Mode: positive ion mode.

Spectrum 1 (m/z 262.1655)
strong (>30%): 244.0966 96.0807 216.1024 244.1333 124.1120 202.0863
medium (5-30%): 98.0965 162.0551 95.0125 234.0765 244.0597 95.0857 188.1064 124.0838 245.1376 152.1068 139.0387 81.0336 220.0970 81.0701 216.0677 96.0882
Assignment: Composition C12H24NO5+; not identified further. A better scan would help confirm this. Elutes at 2.3 min.

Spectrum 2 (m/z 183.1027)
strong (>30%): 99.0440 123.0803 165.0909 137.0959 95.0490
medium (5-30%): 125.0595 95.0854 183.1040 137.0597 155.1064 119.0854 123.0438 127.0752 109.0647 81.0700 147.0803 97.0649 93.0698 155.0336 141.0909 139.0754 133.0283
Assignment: Losses from the precursor: C2H6O to 137.0597. Low-mass fragments fit 155.1064 C9H15O2+, 141.0909 C8H13O2+, 137.0959 C9H13O+, 127.0752 C7H11O2+, 125.0595 C7H9O2+, 123.0803 C8H11O+, 123.0438 C7H7O2+, 119.0854 C9H11+, 109.0647 C7H9O+, 99.0440 C5H7O2+, 97.0649 C6H9O+, 95.0854 C7H11+, 95.0490 C6H7O+, 93.0698 C7H9+, 81.0700 C6H9+. No confident formula. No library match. Elutes at 2.4 min.

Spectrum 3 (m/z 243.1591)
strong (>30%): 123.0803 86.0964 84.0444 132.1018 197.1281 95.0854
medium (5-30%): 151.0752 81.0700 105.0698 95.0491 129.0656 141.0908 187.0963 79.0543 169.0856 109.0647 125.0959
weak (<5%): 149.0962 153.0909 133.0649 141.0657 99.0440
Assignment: Losses from the precursor: C4H8 to 187.0963. Low-mass fragments fit 141.0908 C8H13O2+, 123.0803 C8H11O+, 109.0647 C7H9O+, 95.0854 C7H11+, 95.0491 C6H7O+, 86.0964 C5H12N+, 81.0700 C6H9+, 79.0543 C6H7+. Commonly read as 86.0964 (leucine or isoleucine immonium), though other structures fit. No confident formula. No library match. Elutes at 2.4 min.

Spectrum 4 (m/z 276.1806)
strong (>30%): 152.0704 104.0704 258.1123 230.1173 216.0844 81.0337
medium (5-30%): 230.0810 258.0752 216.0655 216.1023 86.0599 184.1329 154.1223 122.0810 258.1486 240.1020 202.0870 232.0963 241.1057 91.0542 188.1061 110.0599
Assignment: Composition C13H26NO5+; not identified further. A better scan would help confirm this. Elutes at 2.4 min.

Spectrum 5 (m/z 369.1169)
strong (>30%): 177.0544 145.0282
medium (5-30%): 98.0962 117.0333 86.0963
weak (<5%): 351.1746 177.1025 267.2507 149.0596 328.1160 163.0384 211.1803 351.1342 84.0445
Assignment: Tentatively 3-O-Feruloylquinic acid, COc1cc(C=CC(=O)OC2CC(O)(C(=O)O)CC(O)C2O)ccc1O (C17H20O9, [M+H]+). Estimated probability 0.65. Elutes at 2.5 min.
Peaks: 177.0544: C10H9O3+; 145.0282: C9H5O2+; 117.0333: C8H5O+
Chance of each structure for C17H20O9 [M+H]+: 3-O-Feruloylquinic acid, COc1cc(C=CC(=O)OC2CC(O)(C(=O)O)CC(O)C2O)ccc1O, p=65%; COc1ccc(C=CC(=O)OC2CC(O)(C(=O)O)CC(O)C2O)cc1O, p=8%; 4-Feruloylquinic acid, COc1cc(C=CC(=O)OC2C(O)CC(O)(C(=O)O)CC2O)ccc1O, p=4%; something else, p=23%

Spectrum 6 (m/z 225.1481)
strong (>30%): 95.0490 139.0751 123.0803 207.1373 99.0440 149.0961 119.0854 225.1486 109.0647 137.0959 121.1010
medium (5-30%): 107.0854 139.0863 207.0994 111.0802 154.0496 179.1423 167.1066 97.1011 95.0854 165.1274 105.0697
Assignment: Losses from the precursor: H2O to 207.1373, CH2O2 to 179.1423, C2H4O2 to 165.1274. Low-mass fragments fit 165.1274 C11H17O+, 149.0961 C10H13O+, 137.0959 C9H13O+, 123.0803 C8H11O+, 121.1010 C9H13+, 119.0854 C9H11+, 111.0802 C7H11O+, 109.0647 C7H9O+, 107.0854 C8H11+, 105.0697 C8H9+, 99.0440 C5H7O2+, 97.1011 C7H13+, 95.0854 C7H11+, 95.0490 C6H7O+. No confident formula. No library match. Elutes at 2.5 min.

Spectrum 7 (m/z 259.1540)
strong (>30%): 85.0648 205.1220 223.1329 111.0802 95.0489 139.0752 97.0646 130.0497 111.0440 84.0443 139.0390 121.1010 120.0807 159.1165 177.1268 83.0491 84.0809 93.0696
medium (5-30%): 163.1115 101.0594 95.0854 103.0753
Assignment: Losses from the precursor: 2 H2O to 223.1329, 3 H2O to 205.1220. Low-mass fragments fit 121.1010 C9H13+, 120.0807 C8H10N+, 111.0802 C7H11O+, 111.0440 C6H7O2+, 103.0753 C5H11O2+, 101.0594 C5H9O2+, 97.0646 C6H9O+, 95.0854 C7H11+, 95.0489 C6H7O+, 93.0696 C7H9+, 85.0648 C5H9O+, 84.0809 C5H10N+, 84.0443 C4H6NO+, 83.0491 C5H7O+. Commonly read as 120.0807 (phenylalanine immonium), 84.0809 (lysine or pipecolate immonium), 84.0443 (glutamate or glutamine fragment), though other structures fit. No confident formula. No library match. Elutes at 2.5 min.

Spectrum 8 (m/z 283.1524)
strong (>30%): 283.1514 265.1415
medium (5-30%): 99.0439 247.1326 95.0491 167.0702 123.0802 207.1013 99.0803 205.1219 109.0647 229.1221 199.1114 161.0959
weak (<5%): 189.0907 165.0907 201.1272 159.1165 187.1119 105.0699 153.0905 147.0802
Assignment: Best ion formula, uncertain: C13H24NaO5+. A better scan would help confirm this. Estimated probability 0.80. Elutes at 2.5 min.
Peaks: 283.1514: C13H24NaO5+ (precursor); 265.1415: C13H22NaO4+; 205.1219: C13H17O2+; 187.1119: C13H15O+; 165.0907: C10H13O2+; 161.0959: C11H13O+; 159.1165: C12H15+; 153.0905: C9H13O2+; 147.0802: C10H11O+; 123.0802: C8H11O+; 109.0647: C7H9O+; 105.0699: C8H9+; 99.0803: C6H11O+; 99.0439: C5H7O2+; 95.0491: C6H7O+

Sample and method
Study organism: Homo sapiens
Acquired on: Q Exactive
Setting: house
Extract: ethanol
Material: surface swab
Project: Homechem LCMS data
Keywords: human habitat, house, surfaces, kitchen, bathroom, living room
